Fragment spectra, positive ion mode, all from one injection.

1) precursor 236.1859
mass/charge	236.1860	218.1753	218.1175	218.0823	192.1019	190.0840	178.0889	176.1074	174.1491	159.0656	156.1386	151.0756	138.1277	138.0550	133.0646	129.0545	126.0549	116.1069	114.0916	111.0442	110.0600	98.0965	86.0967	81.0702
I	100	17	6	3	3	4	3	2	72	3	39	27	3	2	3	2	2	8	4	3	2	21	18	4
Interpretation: Ion formula probably C11H26NO4+. tR 55 s.
Peak assignments: 236.1860: C11H26NO4+ precursor; 218.1753: C11H24NO3+ (loss of H2O); 174.1491: C9H20NO2+ (loss of C2H6O2); 156.1386: C9H18NO+ (loss of C2H8O3); 138.1277: C9H16N+ (loss of C2H10O4); 116.1069: C6H14NO+ (loss of C5H12O3); 114.0916: C6H12NO+ (loss of C5H14O3); 98.0965: C6H12N+ (loss of C5H14O4); 86.0967: C5H12N+ (loss of C6H14O4); 81.0702: C6H9+ (loss of C5H17NO4)

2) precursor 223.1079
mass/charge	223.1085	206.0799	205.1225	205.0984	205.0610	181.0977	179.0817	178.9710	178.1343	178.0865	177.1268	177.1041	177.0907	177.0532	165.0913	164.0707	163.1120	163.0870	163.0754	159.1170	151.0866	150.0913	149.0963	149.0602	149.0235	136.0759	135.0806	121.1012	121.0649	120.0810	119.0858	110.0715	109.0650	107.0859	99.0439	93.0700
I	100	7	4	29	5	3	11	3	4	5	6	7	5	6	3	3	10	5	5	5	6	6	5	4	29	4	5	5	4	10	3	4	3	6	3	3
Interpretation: Composition C11H15N2O3+; not identified further. tR 86 s.
Peak assignments: 223.1085: C11H15N2O3+ precursor; 181.0977: C9H13N2O2+ (loss of C2H2O); 179.0817: C9H11N2O2+ (loss of C2H4O); 178.0865: C10H12NO2+ (loss of CH3NO); 165.0913: C10H13O2+ (loss of CH2N2O); 164.0707: C9H10NO2+ (loss of C2H5NO); 163.0870: C9H11N2O+ (loss of C2H4O2); 163.0754: C10H11O2+ (loss of CH4N2O); 151.0866: C8H11N2O+ (loss of C3H4O2); 150.0913: C9H12NO+ (loss of C2H3NO2); 149.0963: C10H13O+ (loss of CH2N2O2); 149.0602: C9H9O2+ (loss of C2H6N2O); 149.0235: C8H5O3+ (loss of C3H10N2); 136.0759: C8H10NO+ (loss of C3H5NO2); 135.0806: C9H11O+ (loss of C2H4N2O2); 121.1012: C9H13+ (loss of C2H2N2O3); 121.0649: C8H9O+ (loss of C3H6N2O2); 120.0810: C8H10N+ (loss of C3H5NO3); 119.0858: C9H11+ (loss of C2H4N2O3); 109.0650: C7H9O+ (loss of C4H6N2O2); 107.0859: C8H11+ (loss of C3H4N2O3); 99.0439: C5H7O2+ (loss of C6H8N2O); 93.0700: C7H9+ (loss of C4H6N2O3)

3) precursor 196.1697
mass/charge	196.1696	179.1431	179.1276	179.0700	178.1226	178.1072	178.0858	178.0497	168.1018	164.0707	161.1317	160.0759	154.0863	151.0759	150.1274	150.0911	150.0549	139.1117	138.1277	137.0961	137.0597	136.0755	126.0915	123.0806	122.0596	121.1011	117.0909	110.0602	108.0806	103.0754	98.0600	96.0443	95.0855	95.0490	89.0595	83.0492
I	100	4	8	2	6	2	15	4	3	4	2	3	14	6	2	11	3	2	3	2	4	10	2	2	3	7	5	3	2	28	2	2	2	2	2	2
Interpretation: Ion formula probably C12H22NO+. This ion alone may not settle the call. tR 153 s.

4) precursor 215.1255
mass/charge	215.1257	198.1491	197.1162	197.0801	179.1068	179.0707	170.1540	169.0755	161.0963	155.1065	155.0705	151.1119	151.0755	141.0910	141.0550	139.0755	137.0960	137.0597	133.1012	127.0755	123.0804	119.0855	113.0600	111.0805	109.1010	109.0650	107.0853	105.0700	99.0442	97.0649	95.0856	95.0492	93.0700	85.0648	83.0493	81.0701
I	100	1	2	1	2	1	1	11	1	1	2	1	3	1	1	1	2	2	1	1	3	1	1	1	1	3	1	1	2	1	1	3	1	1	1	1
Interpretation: Ion formula probably C9H20NaO4+. This ion alone may not settle the call. tR 199 s.

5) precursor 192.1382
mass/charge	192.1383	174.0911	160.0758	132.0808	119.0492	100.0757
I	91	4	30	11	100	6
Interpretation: [M+H]+ of C12H17NO, probably DEET, CCN(CC)C(=O)c1cccc(C)c1. tR 323 s.
Chance of each structure for C12H17NO [M+H]+: 90% DEET, CCN(CC)C(=O)c1cccc(C)c1; 10% other
Peak assignments: 192.1383: C12H18NO+ precursor; 132.0808: C9H10N+ (loss of C3H8O); 119.0492: C8H7O+ from *C(=O)c1cccc(C)c1; 100.0757: C5H10NO+ from *C(=O)N(CC)CC

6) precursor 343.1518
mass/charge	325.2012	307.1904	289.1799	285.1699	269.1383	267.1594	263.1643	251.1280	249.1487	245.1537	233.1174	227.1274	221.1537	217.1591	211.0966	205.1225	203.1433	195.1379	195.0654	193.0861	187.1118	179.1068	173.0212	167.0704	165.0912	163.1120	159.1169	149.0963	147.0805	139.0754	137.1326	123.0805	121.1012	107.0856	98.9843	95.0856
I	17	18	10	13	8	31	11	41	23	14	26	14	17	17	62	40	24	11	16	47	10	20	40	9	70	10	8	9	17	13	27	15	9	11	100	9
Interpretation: Likely formula C18H24O5 ([M+Na]+, ion C18H24NaO5+). This ion alone may not settle the call. tR 350 s.
Peak assignments: 269.1383: C14H21O5+ (loss of C4H3Na); 267.1594: C15H23O4+ (loss of C3HNaO); 263.1643: C16H23O3+ (loss of C2HNaO2); 251.1280: C14H19O4+ (loss of C4H5NaO); 249.1487: C15H21O3+ (loss of C3H3NaO2); 245.1537: C16H21O2+ (loss of C2H3NaO3); 233.1174: C14H17O3+ (loss of C4H7NaO2); 227.1274: C12H19O4+ (loss of C6H5NaO); 221.1537: C14H21O2+ (loss of C4H3NaO3); 217.1591: C15H21O+ (loss of C3H3NaO4); 211.0966: C11H15O4+ (loss of C7H9NaO); 205.1225: C13H17O2+ (loss of C5H7NaO3); 203.1433: C14H19O+ (loss of C4H5NaO4); 195.1379: C12H19O2+ (loss of C6H5NaO3); 195.0654: C10H11O4+ (loss of C8H13NaO); 193.0861: C11H13O3+ (loss of C7H11NaO2); 187.1118: C13H15O+ (loss of C5H9NaO4); 179.1068: C11H15O2+ (loss of C7H9NaO3); 173.0212: C8H6NaO3+ (loss of C10H18O2); 167.0704: C9H11O3+ (loss of C9H13NaO2); 165.0912: C10H13O2+ (loss of C8H11NaO3); 163.1120: C11H15O+ (loss of C7H9NaO4); 159.1169: C12H15+ (loss of C6H9NaO5); 149.0963: C10H13O+ (loss of C8H11NaO4); 147.0805: C10H11O+ (loss of C8H13NaO4); 139.0754: C8H11O2+; 137.1326: C10H17+; 123.0805: C8H11O+; 121.1012: C9H13+; 107.0856: C8H11+; 95.0856: C7H11+

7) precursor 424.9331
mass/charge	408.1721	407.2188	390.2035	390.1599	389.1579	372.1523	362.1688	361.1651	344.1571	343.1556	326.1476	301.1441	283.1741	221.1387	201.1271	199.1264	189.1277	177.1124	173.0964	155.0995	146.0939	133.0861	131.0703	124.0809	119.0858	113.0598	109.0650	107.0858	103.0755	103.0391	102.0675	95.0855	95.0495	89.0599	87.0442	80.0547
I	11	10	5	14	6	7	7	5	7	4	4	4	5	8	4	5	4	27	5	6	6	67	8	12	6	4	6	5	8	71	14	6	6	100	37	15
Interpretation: Low-mass fragments fit 133.0861 C6H13O3+, 131.0703 C6H11O3+, 119.0858 C9H11+, 109.0650 C7H9O+, 103.0755 C5H11O2+, 103.0391 C4H7O3+, 95.0855 C7H11+, 95.0495 C6H7O+, 89.0599 C4H9O2+, 87.0442 C4H7O2+. Commonly read as 133.0861 (polyethylene glycol unit), 89.0599 (polyethylene glycol unit), though other structures fit. Formula: undetermined. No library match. tR 363 s.

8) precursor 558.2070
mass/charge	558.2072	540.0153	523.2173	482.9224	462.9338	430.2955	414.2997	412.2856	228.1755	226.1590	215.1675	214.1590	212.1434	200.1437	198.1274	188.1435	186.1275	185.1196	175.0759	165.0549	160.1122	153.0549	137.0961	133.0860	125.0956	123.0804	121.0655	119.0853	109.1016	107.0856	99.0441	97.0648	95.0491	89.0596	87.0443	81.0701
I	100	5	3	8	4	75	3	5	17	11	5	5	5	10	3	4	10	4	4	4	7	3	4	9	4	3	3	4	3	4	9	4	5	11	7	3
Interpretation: Low-mass fragments fit 160.1122 C11H14N+, 137.0961 C9H13O+, 133.0860 C6H13O3+, 119.0853 C9H11+, 107.0856 C8H11+, 99.0441 C5H7O2+, 95.0491 C6H7O+, 89.0596 C4H9O2+, 87.0443 C4H7O2+. Commonly read as 89.0596 (polyethylene glycol unit), though other structures fit. Formula: undetermined. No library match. tR 372 s.

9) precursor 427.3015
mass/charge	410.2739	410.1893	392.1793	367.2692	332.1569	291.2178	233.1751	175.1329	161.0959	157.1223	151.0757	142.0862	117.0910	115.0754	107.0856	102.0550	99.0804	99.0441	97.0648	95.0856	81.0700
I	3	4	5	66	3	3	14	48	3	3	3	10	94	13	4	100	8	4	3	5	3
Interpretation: Low-mass fragments fit 142.0862 C7H12NO2+, 117.0910 C6H13O2+, 115.0754 C6H11O2+, 102.0550 C4H8NO2+, 99.0804 C6H11O+. Ranked ion formulas (unconfirmed): C19H43N2O8+ 0.16. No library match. tR 399 s.

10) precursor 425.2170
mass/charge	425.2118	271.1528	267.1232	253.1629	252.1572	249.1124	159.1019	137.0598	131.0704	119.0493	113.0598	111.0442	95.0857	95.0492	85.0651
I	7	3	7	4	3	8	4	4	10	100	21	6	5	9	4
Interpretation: Likely formula C22H32O8 ([M+H]+, ion C22H33O8+). tR 485 s.
Peak assignments: 267.1232: C14H19O5+ (loss of C8H14O3); 249.1124: C14H17O4+ (loss of C8H16O4); 159.1019: C8H15O3+; 137.0598: C8H9O2+; 131.0704: C6H11O3+; 119.0493: C8H7O+; 113.0598: C6H9O2+; 111.0442: C6H7O2+; 95.0857: C7H11+; 95.0492: C6H7O+; 85.0651: C5H9O+

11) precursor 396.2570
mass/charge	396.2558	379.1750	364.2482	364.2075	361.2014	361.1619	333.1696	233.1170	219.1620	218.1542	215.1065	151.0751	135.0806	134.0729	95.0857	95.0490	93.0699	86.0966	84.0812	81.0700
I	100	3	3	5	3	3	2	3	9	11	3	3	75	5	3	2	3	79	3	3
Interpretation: Ranked ion formulas (unconfirmed): C22H38NO3S+ 0.87. The first would be C22H37NO3S as [M+H]+. Assuming C22H38NO3S+: main product ions: 218.1542 C14H20NO+, 135.0806 C9H11O+, 86.0966 C5H12N+, 84.0812 C5H10N+. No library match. tR 488 s.

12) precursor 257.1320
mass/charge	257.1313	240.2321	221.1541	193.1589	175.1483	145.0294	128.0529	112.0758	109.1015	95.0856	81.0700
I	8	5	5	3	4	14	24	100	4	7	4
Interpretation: Low-mass fragments fit 112.0758 C6H10NO+, 95.0856 C7H11+. Ranked ion formulas (unconfirmed): C12H21N2O2S+ 0.37. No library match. tR 493 s.

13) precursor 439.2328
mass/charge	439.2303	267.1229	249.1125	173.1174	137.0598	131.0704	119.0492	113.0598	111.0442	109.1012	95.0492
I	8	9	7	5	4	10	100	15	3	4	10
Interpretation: Ion formula probably C23H35O8+. tR 521 s.
Peak assignments: 439.2303: C23H35O8+ precursor; 267.1229: C14H19O5+ (loss of C9H16O3); 249.1125: C14H17O4+ (loss of C9H18O4); 173.1174: C9H17O3+; 131.0704: C6H11O3+; 119.0492: C8H7O+; 113.0598: C6H9O2+; 109.1012: C8H13+; 95.0492: C6H7O+

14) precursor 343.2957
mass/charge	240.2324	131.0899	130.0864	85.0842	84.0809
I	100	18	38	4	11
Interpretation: Composition C19H39N2O3+; not identified further. Class: Carboxylic acids and derivatives. tR 523 s.
Chance of each structure for C19H38N2O3 [M+H]+: 30% Lauramidopropyl betaine, CCCCCCCCCCCC(=O)NCCC[N+](C)(C)CC(=O)[O-]; 70% other
Peak assignments: 240.2324: C15H30NO+ (loss of C4H9NO2); 130.0864: C6H12NO2+; 84.0809: C5H10N+

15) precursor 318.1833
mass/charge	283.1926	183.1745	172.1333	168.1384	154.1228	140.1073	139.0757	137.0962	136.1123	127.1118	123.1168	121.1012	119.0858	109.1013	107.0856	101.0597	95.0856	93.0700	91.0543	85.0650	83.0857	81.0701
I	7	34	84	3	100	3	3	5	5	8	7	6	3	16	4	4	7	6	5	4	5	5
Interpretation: Low-mass fragments fit 172.1333 C9H18NO2+, 154.1228 C9H16NO+, 137.0962 C9H13O+, 127.1118 C8H15O+, 123.1168 C9H15+, 121.1012 C9H13+, 109.1013 C8H13+, 95.0856 C7H11+, 93.0700 C7H9+, 91.0543 C7H7+, 81.0701 C6H9+. Ranked ion formulas (unconfirmed): C16H29ClNO3+ 0.13. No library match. tR 538 s.

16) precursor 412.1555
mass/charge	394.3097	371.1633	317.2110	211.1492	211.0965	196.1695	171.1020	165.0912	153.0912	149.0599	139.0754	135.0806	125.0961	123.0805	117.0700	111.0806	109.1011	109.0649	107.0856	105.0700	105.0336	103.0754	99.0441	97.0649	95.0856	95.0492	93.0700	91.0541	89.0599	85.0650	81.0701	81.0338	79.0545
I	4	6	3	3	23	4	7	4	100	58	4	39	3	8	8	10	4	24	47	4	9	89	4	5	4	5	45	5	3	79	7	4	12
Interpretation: Low-mass fragments fit 171.1020 C9H15O3+, 153.0912 C9H13O2+, 135.0806 C9H11O+, 123.0805 C8H11O+, 117.0700 C9H9+, 111.0806 C7H11O+, 109.0649 C7H9O+, 107.0856 C8H11+, 103.0754 C5H11O2+, 97.0649 C6H9O+, 95.0492 C6H7O+, 93.0700 C7H9+, 91.0541 C7H7+, 85.0650 C5H9O+, 81.0701 C6H9+, 79.0545 C6H7+. Ranked ion formulas (unconfirmed): C23H23FNO5+ 0.44; C26H22NO4+ 0.09. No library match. tR 572 s.

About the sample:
Source given for the study: environmental samples
MS platform: Q Exactive
Study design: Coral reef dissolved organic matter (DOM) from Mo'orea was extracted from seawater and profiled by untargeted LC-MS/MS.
Method: Q Exactive LC-MS/MS, PPL extract
Setting: coral reef, Mo'orea
Material: seawater DOM (PPL extract)
Title: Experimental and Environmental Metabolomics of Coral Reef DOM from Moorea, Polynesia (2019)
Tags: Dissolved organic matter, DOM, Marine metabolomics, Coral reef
